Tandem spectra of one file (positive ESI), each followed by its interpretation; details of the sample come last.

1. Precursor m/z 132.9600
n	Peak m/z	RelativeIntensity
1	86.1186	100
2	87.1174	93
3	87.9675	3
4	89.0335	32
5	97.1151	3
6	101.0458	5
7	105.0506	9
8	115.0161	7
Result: Likely inorganic or metal-containing ion. This scan alone may not settle the call. (p = 0.78). Eluted at 3.8 min.

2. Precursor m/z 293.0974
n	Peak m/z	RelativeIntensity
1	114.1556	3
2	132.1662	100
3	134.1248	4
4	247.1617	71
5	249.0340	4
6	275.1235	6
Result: Likely metal adduct ion. This scan alone may not settle the call. (p = 0.79). Eluted at 3.8 min.

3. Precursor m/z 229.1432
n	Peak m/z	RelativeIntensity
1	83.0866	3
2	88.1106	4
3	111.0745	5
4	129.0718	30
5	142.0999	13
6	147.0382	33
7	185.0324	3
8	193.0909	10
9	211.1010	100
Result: Ion formula C12H21O4+; adduct and structure open. This scan alone may not settle the call. Some main peaks are unassigned, so the spectrum may be mixed. Eluted at 3.8 min.

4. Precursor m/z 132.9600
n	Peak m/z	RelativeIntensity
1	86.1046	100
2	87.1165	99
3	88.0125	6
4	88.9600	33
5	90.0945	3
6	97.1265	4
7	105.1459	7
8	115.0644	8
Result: Likely inorganic or metal-containing ion. This scan alone may not settle the call. (p = 0.78). Eluted at 3.8 min.

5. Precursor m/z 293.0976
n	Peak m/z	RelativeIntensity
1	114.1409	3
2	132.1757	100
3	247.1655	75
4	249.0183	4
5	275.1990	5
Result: Tentative composition C10H17N2O8+. Another ion of the same compound would help confirm this. Some main peaks are unassigned, so the spectrum may be mixed. Eluted at 3.8 min.

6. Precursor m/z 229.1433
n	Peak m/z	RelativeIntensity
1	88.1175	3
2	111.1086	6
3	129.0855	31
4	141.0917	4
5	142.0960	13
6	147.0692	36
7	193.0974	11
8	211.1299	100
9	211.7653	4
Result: Tentative composition C12H21O4+. This scan alone may not settle the call. Eluted at 3.8 min.

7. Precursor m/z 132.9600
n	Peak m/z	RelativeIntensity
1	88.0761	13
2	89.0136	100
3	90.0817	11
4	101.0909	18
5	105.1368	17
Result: Likely inorganic or metal-containing ion. This scan alone may not settle the call. (p = 0.78). Eluted at 3.8 min.

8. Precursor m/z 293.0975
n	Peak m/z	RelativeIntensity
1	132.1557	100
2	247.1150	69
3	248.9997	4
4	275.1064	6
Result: Likely metal adduct ion. This scan alone may not settle the call. (p = 0.80). Eluted at 3.8 min.

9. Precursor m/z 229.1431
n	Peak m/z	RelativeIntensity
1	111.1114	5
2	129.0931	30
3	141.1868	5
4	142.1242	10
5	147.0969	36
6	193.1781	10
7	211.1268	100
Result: Ion formula C12H21O4+; adduct and structure open. This scan alone may not settle the call. Some main peaks are unassigned, so the spectrum may be mixed. Eluted at 3.8 min.

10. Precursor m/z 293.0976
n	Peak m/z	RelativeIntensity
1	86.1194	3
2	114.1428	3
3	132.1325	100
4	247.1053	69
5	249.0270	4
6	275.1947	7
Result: Likely metal adduct ion. This scan alone may not settle the call. (p = 0.80). Eluted at 3.9 min.

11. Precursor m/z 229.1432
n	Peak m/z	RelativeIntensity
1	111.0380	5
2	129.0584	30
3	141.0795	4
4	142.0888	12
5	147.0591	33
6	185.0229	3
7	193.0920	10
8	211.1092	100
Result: Ion formula C12H21O4+; adduct and structure open. This scan alone may not settle the call. Some main peaks are unassigned, so the spectrum may be mixed. Eluted at 3.9 min.

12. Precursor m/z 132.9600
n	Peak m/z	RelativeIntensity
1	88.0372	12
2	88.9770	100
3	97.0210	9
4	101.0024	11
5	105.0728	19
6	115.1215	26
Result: Likely inorganic or metal-containing ion. This scan alone may not settle the call. (p = 0.78). Eluted at 3.9 min.

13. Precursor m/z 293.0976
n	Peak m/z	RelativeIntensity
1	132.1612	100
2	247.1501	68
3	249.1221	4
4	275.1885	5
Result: Tentative composition C10H17N2O8+. Another ion of the same compound would help confirm this. Some main peaks are unassigned, so the spectrum may be mixed. Eluted at 3.9 min.

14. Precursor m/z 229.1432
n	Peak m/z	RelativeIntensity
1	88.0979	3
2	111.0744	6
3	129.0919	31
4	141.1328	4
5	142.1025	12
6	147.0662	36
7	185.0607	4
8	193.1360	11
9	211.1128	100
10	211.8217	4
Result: Ion formula C12H21O4+; adduct and structure open. This scan alone may not settle the call. Some main peaks are unassigned, so the spectrum may be mixed. Eluted at 3.9 min.

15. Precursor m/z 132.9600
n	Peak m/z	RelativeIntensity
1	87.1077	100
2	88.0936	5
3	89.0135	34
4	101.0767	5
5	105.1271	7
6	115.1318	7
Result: Likely inorganic or metal-containing ion. This scan alone may not settle the call. (p = 0.78). Eluted at 3.9 min.

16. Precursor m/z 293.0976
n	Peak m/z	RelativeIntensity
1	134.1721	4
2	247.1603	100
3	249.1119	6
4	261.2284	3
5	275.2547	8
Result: Tentative composition C10H17N2O8+. Another ion of the same compound would help confirm this. Some main peaks are unassigned, so the spectrum may be mixed. Eluted at 3.9 min.

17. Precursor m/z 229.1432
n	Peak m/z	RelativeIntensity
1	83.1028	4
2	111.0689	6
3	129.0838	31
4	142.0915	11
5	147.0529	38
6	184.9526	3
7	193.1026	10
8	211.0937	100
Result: Tentative composition C12H21O4+. This scan alone may not settle the call. Some main peaks are unassigned, so the spectrum may be mixed. Eluted at 3.9 min.

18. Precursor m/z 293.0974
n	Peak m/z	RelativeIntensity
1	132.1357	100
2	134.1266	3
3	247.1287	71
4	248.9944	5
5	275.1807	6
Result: Tentative composition C10H17N2O8+. Another ion of the same compound would help confirm this. Some main peaks are unassigned, so the spectrum may be mixed. Eluted at 3.9 min.

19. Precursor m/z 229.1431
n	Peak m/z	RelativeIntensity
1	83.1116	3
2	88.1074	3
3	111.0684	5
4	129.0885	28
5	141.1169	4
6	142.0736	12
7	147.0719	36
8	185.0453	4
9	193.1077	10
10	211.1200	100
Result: Tentative composition C12H21O4+. This scan alone may not settle the call. Some main peaks are unassigned, so the spectrum may be mixed. Eluted at 3.9 min.

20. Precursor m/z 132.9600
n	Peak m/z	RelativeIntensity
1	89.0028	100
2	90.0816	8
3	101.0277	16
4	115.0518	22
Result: Likely inorganic or metal-containing ion. This scan alone may not settle the call. (p = 0.78). Eluted at 3.9 min.

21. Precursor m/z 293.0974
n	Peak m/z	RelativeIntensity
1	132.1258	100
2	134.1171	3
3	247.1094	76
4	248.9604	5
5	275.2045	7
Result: Likely metal adduct ion. This scan alone may not settle the call. (p = 0.80). Eluted at 3.9 min.

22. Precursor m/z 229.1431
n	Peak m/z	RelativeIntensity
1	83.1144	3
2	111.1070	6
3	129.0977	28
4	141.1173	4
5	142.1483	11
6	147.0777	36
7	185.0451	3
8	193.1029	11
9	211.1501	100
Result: Tentative composition C12H21O4+. This scan alone may not settle the call. Some main peaks are unassigned, so the spectrum may be mixed. Eluted at 3.9 min.

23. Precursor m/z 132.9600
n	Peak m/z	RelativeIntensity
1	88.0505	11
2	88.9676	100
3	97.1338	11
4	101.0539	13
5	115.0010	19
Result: Likely inorganic or metal-containing ion. This scan alone may not settle the call. (p = 0.78). Eluted at 3.9 min.

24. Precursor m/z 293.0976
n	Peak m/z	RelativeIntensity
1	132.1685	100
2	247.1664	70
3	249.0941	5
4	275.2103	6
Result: Likely metal adduct ion. This scan alone may not settle the call. (p = 0.78). Eluted at 3.9 min.

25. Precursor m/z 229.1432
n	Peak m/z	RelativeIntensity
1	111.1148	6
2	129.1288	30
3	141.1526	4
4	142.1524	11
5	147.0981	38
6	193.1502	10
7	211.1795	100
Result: Tentative composition C12H21O4+. This scan alone may not settle the call. Some main peaks are unassigned, so the spectrum may be mixed. Eluted at 3.9 min.

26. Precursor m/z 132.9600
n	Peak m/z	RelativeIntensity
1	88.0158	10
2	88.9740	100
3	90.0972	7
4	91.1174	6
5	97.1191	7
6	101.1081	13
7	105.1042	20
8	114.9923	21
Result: Likely inorganic or metal-containing ion. This scan alone may not settle the call. (p = 0.78). Eluted at 3.9 min.

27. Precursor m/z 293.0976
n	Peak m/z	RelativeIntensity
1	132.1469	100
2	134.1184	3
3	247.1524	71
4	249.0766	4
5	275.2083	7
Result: Tentative composition C10H17N2O8+. Another ion of the same compound would help confirm this. Some main peaks are unassigned, so the spectrum may be mixed. Eluted at 4.0 min.

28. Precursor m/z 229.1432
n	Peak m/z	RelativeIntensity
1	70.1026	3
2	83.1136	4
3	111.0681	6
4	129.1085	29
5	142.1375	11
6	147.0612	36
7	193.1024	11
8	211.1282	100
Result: Tentative composition C12H21O4+. This scan alone may not settle the call. Some main peaks are unassigned, so the spectrum may be mixed. Eluted at 4.0 min.

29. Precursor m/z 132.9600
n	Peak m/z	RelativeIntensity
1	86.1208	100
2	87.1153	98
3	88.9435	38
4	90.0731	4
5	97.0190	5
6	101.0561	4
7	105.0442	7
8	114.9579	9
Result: Likely inorganic or metal-containing ion. This scan alone may not settle the call. (p = 0.78). Eluted at 4.0 min.

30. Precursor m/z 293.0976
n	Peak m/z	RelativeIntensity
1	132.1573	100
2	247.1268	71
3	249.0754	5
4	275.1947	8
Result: Tentative composition C10H17N2O8+. Another ion of the same compound would help confirm this. Some main peaks are unassigned, so the spectrum may be mixed. Eluted at 4.0 min.

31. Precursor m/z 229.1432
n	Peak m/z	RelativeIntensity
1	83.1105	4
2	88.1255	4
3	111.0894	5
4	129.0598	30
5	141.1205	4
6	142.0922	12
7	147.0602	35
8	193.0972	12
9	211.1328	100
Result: Tentative composition C12H21O4+. This scan alone may not settle the call. (p = 0.84). Eluted at 4.0 min.
Assigned peaks: 211.1328 C12H19O3+

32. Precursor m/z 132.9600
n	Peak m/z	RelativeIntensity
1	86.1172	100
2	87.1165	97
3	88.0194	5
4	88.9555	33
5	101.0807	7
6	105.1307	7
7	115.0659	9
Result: Likely inorganic or metal-containing ion. This scan alone may not settle the call. (p = 0.78). Eluted at 4.0 min.

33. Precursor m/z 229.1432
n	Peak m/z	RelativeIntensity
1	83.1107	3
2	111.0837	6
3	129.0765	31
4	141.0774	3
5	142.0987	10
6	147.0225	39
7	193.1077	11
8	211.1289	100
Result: Tentative composition C12H21O4+. This scan alone may not settle the call. Eluted at 4.0 min.

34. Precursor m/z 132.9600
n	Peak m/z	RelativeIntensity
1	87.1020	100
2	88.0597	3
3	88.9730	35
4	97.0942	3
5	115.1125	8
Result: Likely inorganic or metal-containing ion. This scan alone may not settle the call. (p = 0.78). Eluted at 4.0 min.

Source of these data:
Species: Homo sapiens
MS platform: LTQ Orbitrap Velos (Thermo Scientific)
This injection: material: maternal plasma
Data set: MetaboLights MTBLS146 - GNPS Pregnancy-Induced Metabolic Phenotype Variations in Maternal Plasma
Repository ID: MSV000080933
